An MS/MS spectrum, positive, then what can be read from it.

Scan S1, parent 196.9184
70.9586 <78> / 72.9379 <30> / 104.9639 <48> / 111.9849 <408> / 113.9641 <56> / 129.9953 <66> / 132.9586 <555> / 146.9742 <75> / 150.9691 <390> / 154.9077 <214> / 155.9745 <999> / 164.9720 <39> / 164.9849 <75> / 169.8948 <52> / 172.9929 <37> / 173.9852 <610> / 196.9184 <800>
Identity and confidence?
Reads as inorganic or metal-containing ion. (p = 0.65). Elutes at 1283 s.

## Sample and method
Instrument: Q Exactive
Study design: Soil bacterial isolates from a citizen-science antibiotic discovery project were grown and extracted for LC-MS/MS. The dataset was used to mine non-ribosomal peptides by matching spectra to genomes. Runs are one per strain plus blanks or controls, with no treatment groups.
Run type: blank
Data set: Tiny Earth JGI strains Batch 1
